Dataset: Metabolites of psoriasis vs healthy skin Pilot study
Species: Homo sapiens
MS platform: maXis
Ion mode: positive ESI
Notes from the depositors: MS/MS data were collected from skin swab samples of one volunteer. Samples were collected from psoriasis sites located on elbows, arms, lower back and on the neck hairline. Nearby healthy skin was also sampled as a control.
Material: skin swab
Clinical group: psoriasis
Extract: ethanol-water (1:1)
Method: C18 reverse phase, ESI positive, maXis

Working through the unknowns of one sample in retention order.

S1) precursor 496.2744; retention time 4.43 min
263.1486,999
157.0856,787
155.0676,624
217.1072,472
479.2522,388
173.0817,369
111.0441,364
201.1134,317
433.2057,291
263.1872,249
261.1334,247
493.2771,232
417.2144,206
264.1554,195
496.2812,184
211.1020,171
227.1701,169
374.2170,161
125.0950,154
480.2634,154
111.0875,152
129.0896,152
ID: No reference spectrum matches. No formula scored well. Low-mass fragments fit 157.0856 C8H13O3+, 111.0441 C6H7O2+.

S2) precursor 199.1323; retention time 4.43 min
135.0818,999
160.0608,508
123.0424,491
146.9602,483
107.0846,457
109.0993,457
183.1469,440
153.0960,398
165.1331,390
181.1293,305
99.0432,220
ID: Tentative composition C11H19O3+. This ion alone may not settle the call. Some main peaks are unassigned, so the spectrum may be mixed.

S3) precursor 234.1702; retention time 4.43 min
217.1431,999 (C11H21O4+ loss of NH3)
125.0963,303 (C8H13O+ loss of C3H11NO3)
199.1318,265
218.1489,182
153.0903,160 (C9H13O2+ loss of C2H11NO2)
171.1009,152 (C9H15O3+ loss of C2H9NO)
97.1008,130 (C7H13+ loss of C4H11NO4)
155.0695,123
217.1089,106
171.1385,100 (C10H19O2+ loss of CH5NO2)
135.0794,86
126.0976,78
219.1442,70
158.0601,64
168.0530,59
129.0638,57
117.8825,56
111.0767,55
177.0643,54
205.1739,53
95.0851,52 (C7H11+ loss of C4H13NO4)
227.0622,50
ID: The ion is C11H24NO4+. A better scan would help confirm this. Confidence 0.96.

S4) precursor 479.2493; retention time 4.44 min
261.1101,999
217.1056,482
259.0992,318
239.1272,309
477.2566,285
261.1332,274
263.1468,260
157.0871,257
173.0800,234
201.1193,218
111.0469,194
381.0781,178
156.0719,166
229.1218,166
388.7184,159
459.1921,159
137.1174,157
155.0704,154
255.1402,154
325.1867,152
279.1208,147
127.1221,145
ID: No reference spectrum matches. No formula scored well. Low-mass fragments fit 155.0704 C8H11O3+.

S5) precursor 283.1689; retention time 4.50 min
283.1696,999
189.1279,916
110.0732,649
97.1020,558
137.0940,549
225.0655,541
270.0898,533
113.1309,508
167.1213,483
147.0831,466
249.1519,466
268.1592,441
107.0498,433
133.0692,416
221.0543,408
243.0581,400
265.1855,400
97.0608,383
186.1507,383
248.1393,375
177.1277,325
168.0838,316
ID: The ion is C19H23O2+. A better scan would help confirm this. Some main peaks are unassigned, so the spectrum may be mixed.

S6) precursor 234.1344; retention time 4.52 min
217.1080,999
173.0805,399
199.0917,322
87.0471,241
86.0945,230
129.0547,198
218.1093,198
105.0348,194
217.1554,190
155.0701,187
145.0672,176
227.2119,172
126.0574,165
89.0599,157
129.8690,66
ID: The ion is C10H20NO5+.

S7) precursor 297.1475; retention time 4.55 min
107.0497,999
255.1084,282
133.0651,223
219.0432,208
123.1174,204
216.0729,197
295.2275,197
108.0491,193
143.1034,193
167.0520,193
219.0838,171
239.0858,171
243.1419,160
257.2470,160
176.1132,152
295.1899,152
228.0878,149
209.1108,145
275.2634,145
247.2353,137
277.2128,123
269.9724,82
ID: The ion is C19H21O3+. A better scan would help confirm this. Some main peaks are unassigned, so the spectrum may be mixed.

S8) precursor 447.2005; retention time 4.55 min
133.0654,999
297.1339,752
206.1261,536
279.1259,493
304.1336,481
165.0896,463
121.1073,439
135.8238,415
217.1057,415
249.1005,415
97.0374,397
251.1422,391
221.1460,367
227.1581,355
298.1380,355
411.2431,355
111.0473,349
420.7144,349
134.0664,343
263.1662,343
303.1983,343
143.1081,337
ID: Tentative composition C24H31O8+. A better scan would help confirm this. Some main peaks are unassigned, so the spectrum may be mixed.
